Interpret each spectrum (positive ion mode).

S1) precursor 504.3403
peakList = [(104.1102, 10), (146.9826, 12, "C2H5NaO4P+"), (445.2653, 100, "C21H43NaO6P+ (C3H9N lost)"), (446.2698, 21), (447.2756, 4), (459.2418, 8)]
Result: Tentatively the lipid LPC O-16:0 (C24H52NO6P, [M+Na]+). (p = 0.56). Retention time: 6.9 min.

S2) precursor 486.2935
peakList = [(81.0739, 5), (98.9881, 7), (125.0014, 10), (140.0678, 6, "C5H11NNaO2+"), (146.0068, 6), (154.9510, 6), (164.0063, 5), (171.0352, 4), (176.9937, 21), (184.0929, 4), (195.0037, 5), (198.9639, 5), (266.2860, 5), (292.3036, 5), (308.9460, 5), (310.3431, 4), (313.1700, 7), (313.2711, 4, "C19H37O3+"), (316.2946, 4), (345.2634, 5), (363.2858, 11, "C21H40NaO3+"), (364.9706, 4), (377.7600, 6), (425.2434, 7, "C21H39NaO5P+ (C2H7NO lost)"), (426.2393, 4, "C20H38NNaO5P+ (C3H8O lost)"), (427.2434, 8), (431.7583, 8), (441.1996, 7), (443.2519, 100, "C21H41NaO6P+ (C2H5N lost)"), (444.2545, 28), (445.2561, 5), (459.2226, 16), (463.2080, 4), (465.3246, 5), (478.2289, 4), (486.2923, 12, "C23H46NNaO6P+ precursor")]
Result: Tentatively the lipid LPE O-18:2 (C23H46NO6P, [M+Na]+). (p = 0.58). Retention time: 7.1 min.

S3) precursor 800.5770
peakList = [(104.1096, 15), (184.0746, 42), (185.0749, 3), (438.2961, 7, "C21H45NO6P+"), (445.2679, 35, "C23H42O6P+"), (502.3305, 14, "C26H49NO6P+"), (503.3277, 3), (504.3409, 100, "C26H51NO6P+"), (505.3428, 22), (506.3459, 6)]
Result: Ion formula probably C44H83NO9P+. Likely class: Glycerophospholipids. (p = 0.67). Retention time: 6.9 min.

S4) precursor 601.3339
peakList = [(98.9877, 4), (155.0126, 11), (173.0216, 3), (261.0392, 3), (267.2671, 3), (317.0619, 3), (341.3036, 100, "C21H41O3+"), (342.3058, 25), (343.3130, 3)]
Result: Tentatively the lipid LPI 18:0 (C27H53O12P, [M+H]+). (p = 0.70). Retention time: 7.1 min.

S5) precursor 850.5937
peakList = [(104.1097, 9), (184.0735, 6), (471.2830, 21), (472.2853, 7), (530.3575, 100, "C28H53NO6P+"), (531.3604, 25), (532.3593, 6)]
Result: Tentatively the lipid PC 40:6;O (C48H84NO9P, [M+H]+). A better scan would help confirm this. (p = 0.69). Retention time: 7.0 min.

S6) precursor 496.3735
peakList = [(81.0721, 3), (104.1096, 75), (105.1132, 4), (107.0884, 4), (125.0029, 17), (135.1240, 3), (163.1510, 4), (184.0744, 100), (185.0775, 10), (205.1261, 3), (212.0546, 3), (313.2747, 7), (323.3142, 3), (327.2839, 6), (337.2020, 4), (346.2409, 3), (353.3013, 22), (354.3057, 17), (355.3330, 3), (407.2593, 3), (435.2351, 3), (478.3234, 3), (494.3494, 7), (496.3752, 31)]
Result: Composition C25H55NO6P+; not identified further. A better scan would help confirm this. Retention time: 7.1 min.

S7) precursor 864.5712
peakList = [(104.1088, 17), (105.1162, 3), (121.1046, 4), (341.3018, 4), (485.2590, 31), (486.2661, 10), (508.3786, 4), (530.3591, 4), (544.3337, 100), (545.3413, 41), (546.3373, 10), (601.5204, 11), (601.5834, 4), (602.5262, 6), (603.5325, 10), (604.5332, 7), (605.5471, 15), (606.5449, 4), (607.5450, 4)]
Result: Tentatively the lipid PI 36:2 (C45H83O13P, [M+H]+). What was isolated is the M+1 isotope of that ion. (p = 0.52). Retention time: 7.0 min.

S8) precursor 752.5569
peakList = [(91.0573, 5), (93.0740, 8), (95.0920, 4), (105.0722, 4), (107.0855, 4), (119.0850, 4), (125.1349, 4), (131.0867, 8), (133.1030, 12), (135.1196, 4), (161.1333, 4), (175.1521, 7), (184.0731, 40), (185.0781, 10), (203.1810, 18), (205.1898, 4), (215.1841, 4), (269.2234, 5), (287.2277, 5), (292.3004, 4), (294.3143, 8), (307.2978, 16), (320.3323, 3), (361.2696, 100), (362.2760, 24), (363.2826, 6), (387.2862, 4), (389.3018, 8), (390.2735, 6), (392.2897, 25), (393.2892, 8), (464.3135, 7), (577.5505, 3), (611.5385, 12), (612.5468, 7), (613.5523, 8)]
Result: Composition C43H79NO7P+; not identified further. Retention time: 7.0 min.

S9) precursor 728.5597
peakList = [(97.0668, 12), (105.0664, 6), (121.1021, 8, "C9H13+"), (136.1256, 7), (141.1620, 8), (155.0095, 12, "C3H8O5P+"), (155.0856, 12, "C12H11+"), (163.1506, 7), (184.0727, 65), (199.1799, 6), (249.1466, 7, "C15H21O3+"), (263.2398, 6), (268.1605, 7), (307.2957, 9), (337.2736, 59, "C21H37O3+"), (339.2876, 100, "C21H39O3+"), (340.2939, 25), (342.2725, 7), (343.1681, 6), (343.3315, 8), (361.2723, 23, "C23H37O3+"), (362.2780, 15), (364.2591, 8, "C18H39NO4P+"), (364.2929, 11), (365.2582, 8), (366.2298, 9), (390.2673, 6), (392.2918, 17), (484.2805, 8), (506.2611, 6), (585.5355, 10, "C36H74O3P+"), (587.5500, 10, "C36H76O3P+"), (588.5385, 10), (589.5547, 7, "C39H73O3+"), (591.5726, 7, "C39H75O3+"), (594.2620, 6)]
Result: Ion formula probably C41H79NO7P+. Likely class: Glycerophospholipids. (p = 0.74). Retention time: 6.8 min.

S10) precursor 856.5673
peakList = [(146.9823, 6), (184.0749, 7), (485.2628, 24, "C25H42O7P+"), (486.2619, 7, "C24H41NO7P+"), (544.3375, 100, "C28H51NO7P+"), (545.3397, 31)]
Result: Ion formula probably C46H83NO11P+. A better scan would help confirm this. (p = 0.86). Retention time: 6.8 min.

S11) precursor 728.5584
peakList = [(95.1134, 6), (97.0661, 6), (107.0876, 5), (121.0997, 5), (163.1468, 5, "C12H19+"), (169.1346, 6), (184.0749, 57), (216.1353, 5), (247.2472, 7), (263.2301, 5), (265.2484, 6), (269.3107, 7), (279.2666, 7, "C19H35O+"), (282.2653, 6), (294.3098, 8), (306.2857, 6), (307.2991, 6, "C21H39O+"), (333.3152, 6, "C23H41O+"), (337.2729, 68, "C21H37O3+"), (339.2890, 100, "C21H39O3+"), (340.2857, 11, "C20H38NO3+"), (361.2778, 8), (363.2936, 8), (364.2601, 16, "C18H39NO4P+"), (365.3013, 8), (392.2913, 22, "C20H43NO4P+"), (406.2381, 5), (443.2515, 6), (522.3654, 6), (586.5153, 7), (587.5258, 10), (588.5511, 10), (589.5468, 9), (591.5735, 7, "C39H75O3+"), (668.4835, 5), (695.5847, 5)]
Result: Ion formula probably C41H79NO7P+. Likely class: Glycerophospholipids. (p = 0.80). Retention time: 6.9 min.

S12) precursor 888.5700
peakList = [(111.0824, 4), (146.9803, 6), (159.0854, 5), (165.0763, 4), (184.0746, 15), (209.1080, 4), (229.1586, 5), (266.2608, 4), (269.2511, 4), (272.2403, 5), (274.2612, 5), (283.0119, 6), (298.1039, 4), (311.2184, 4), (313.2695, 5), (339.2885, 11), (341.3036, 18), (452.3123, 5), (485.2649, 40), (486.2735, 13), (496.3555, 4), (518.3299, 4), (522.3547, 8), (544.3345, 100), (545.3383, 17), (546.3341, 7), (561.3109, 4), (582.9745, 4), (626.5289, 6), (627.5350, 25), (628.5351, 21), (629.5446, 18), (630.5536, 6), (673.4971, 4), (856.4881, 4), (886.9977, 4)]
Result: Tentatively the lipid PI 38:4 (C47H83O13P, [M+H]+). What was isolated is the M+1 isotope of that ion. (p = 0.58). Retention time: 6.8 min.

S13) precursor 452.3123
peakList = [(98.9858, 3), (280.2991, 100, "C19H38N+"), (281.3027, 17), (298.3087, 15, "C19H40NO+"), (299.3107, 5), (378.2747, 4, "C19H41NO4P+ (C3H6O2 lost)"), (452.3105, 3, "C22H47NO6P+ precursor")]
Result: Tentatively the lipid LPE O-17:1 (C22H46NO6P, [M+H]+). (p = 0.63). Retention time: 7.1 min.

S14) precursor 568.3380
peakList = [(104.1086, 19), (107.0898, 7), (121.1015, 8, "C9H13+"), (122.0306, 8), (123.0842, 7), (125.0604, 11, "C7H9O2+"), (139.0433, 10), (146.9832, 78, "C4H4O4P+"), (147.9911, 10), (152.1117, 7), (164.9954, 6, "C4H6O5P+"), (177.1683, 9), (184.0736, 100), (184.1061, 8), (189.0875, 7), (191.2085, 8), (209.0635, 6), (252.2721, 18), (282.2804, 44, "C18H36NO+"), (319.2302, 8), (363.2911, 34), (364.2923, 6), (375.0242, 6), (385.2722, 14), (387.2858, 9), (445.2170, 6), (482.2351, 7), (483.2528, 6), (493.2695, 9, "C27H42O6P+ (C3H9NO lost)"), (496.3507, 7), (509.2586, 26), (510.2627, 10), (529.3101, 6), (540.3317, 7), (565.1819, 7), (565.8480, 6)]
Result: Ion C30H51NO7P+, likely [M+H]+ of C30H50NO7P; structure open. Likely class: Glycerophospholipids. (p = 0.74). Retention time: 6.6 min.

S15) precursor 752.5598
peakList = [(91.0594, 8), (107.0890, 9), (121.1012, 8, "C9H13+"), (129.0537, 6, "C6H9O3+"), (184.0751, 22), (192.1875, 8), (203.1447, 5), (203.1841, 11), (215.1855, 6), (266.2929, 7), (268.1265, 5), (269.2309, 14), (294.3188, 7), (330.2827, 10), (337.2751, 11, "C21H37O3+"), (339.2907, 6, "C21H39O3+"), (361.2735, 100, "C23H37O3+"), (362.2759, 47), (363.2817, 10), (370.2740, 6, "C24H36NO2+"), (383.2400, 6), (389.3129, 7), (390.2709, 19), (391.2838, 5, "C24H39O4+"), (392.2920, 18), (484.2672, 6), (542.3187, 6), (609.5096, 5), (611.5297, 11), (612.5425, 11), (613.5524, 15, "C41H73O3+"), (614.5510, 8, "C40H72NO3+"), (660.2445, 5), (682.1093, 6), (748.4899, 6), (750.5168, 6)]
Result: Ion formula probably C43H79NO7P+. Likely class: Glycerophospholipids. (p = 0.74). Retention time: 6.5 min.

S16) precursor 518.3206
peakList = [(81.1002, 3), (86.0995, 4), (87.0447, 3), (104.1086, 10), (146.9833, 67, "C4H4O4P+"), (184.0738, 87), (185.0747, 4), (186.0903, 3), (203.0468, 4), (216.9738, 5), (239.2414, 10), (240.0980, 6), (244.9887, 3), (252.2709, 5), (260.9219, 3), (275.2638, 6), (282.2804, 6, "C18H36NO+"), (313.2735, 100, "C19H37O3+"), (314.2740, 24), (459.2486, 47, "C21H41NaO7P+ (C3H9N lost)"), (460.2495, 10), (518.3187, 14, "C24H50NNaO7P+ precursor")]
Result: Tentatively the lipid LPC 16:0 (C24H50NO7P, [M+Na]+). (p = 0.69). Retention time: 6.6 min.

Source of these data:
Species: Homo sapiens
Instrument: maXis
Study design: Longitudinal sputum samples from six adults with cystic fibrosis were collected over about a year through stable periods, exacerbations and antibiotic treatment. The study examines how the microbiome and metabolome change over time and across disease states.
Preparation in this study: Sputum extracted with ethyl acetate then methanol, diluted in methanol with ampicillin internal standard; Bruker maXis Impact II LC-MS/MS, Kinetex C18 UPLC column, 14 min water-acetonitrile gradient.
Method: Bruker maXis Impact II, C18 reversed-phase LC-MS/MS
Material: sputum
Clinical group: cystic fibrosis
Extract: ethyl acetate and methanol
Data set: Longitudinal CF Sputum Samples
Repository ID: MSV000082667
